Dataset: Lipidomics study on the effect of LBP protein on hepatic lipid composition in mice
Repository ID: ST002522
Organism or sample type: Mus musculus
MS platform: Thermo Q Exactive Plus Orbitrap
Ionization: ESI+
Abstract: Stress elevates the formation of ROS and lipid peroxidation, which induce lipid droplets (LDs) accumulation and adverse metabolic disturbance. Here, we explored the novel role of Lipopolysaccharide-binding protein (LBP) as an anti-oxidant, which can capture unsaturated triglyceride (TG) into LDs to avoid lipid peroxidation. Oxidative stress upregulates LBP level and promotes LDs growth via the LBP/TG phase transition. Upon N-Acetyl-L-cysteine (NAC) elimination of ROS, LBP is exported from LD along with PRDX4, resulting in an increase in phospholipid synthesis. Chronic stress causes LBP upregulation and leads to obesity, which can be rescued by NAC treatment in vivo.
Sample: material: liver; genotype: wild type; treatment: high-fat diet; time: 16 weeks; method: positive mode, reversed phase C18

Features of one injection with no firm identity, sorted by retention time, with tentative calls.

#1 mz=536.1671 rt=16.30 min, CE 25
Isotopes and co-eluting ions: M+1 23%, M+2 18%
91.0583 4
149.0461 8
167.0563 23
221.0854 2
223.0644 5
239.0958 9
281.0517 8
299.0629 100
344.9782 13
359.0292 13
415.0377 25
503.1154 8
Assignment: Reads as siloxane background ion. (p = 0.95)

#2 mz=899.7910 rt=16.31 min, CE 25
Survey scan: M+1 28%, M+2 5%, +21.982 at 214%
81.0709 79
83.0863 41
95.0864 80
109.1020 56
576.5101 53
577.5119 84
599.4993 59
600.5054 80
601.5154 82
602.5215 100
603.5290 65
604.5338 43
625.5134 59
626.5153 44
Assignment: The ion is C57H104NO6+. What was isolated is the M+1 isotope of that ion. (p = 0.98)

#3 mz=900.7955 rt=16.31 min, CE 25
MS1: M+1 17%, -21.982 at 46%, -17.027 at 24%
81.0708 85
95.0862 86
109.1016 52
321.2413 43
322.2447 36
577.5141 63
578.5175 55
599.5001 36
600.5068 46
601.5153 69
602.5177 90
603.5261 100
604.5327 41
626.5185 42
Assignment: The ion is C57H104NO6+. Likely class: Glycerolipids. What was isolated is the M+2 isotope of that ion. (p = 0.94)

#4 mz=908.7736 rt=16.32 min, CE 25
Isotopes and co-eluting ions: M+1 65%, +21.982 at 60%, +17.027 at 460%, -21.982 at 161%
81.0709 34 C6H9+
83.0865 14 C6H11+
93.0707 15 C7H9+
95.0865 37 C7H11+
109.1020 26 C8H13+
121.1020 13 C9H13+
123.1176 14 C9H15+
561.4901 100
563.5061 27 C36H67O4+
575.5060 25
589.5219 31 C38H69O4+
607.5679 33
611.5042 25
649.5207 21
Assignment: The ion is C58H102NO6+. (p = 0.99)

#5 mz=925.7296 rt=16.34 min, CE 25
81.0708 13 C6H9+
83.0865 7 C6H11+
95.0865 13 C7H11+
97.1021 6 C7H13+
109.1020 14 C8H13+
121.1020 6 C9H13+
135.1174 6 C10H15+
467.3737 10 C26H52NaO5+
493.3902 8 C28H54NaO5+
577.5197 19 C35H70NaO4+
578.5247 11
621.4879 5
669.4899 8 C43H66NaO4+
925.7295 100 precursor
Assignment: Best ion formula, uncertain: C59H98NaO6+. The spectrum may be mixed.

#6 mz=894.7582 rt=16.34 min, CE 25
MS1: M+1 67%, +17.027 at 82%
81.0708 36 C6H9+
83.0864 26 C6H11+
88.1132 25
95.0864 51 C7H11+
97.1018 24 C7H13+
109.1020 27 C8H13+
313.2758 24 C19H37O3+
549.4899 34
551.5069 51 C35H67O4+
575.5023 25
577.5204 27
579.5380 81 C37H71O4+
593.5168 96 C37H69O5+
621.5601 100
Assignment: The ion is C57H100NO6+. Likely class: Glycerolipids. (p = 1.00)

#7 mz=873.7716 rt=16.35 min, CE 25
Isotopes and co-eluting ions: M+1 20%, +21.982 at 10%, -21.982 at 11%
81.0709 39 C6H9+
83.0864 24 C6H11+
95.0865 48 C7H11+
109.1018 26 C8H13+
550.4940 62
551.4961 100
552.4991 62
573.4809 23 C36H63NO4+•
575.5040 37 C32H67N2O6+
576.5085 66
578.5222 29
579.5298 27
599.5006 47
600.5068 60
Assignment: Best ion formula, uncertain: C54H101N2O6+. This ion alone may not settle the call. (p = 0.78)

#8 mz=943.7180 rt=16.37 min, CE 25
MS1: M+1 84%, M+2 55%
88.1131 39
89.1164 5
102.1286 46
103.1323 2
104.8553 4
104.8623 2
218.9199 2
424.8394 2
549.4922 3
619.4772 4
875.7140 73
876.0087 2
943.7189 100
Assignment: The ion is C59H100KO6+. This ion alone may not settle the call.
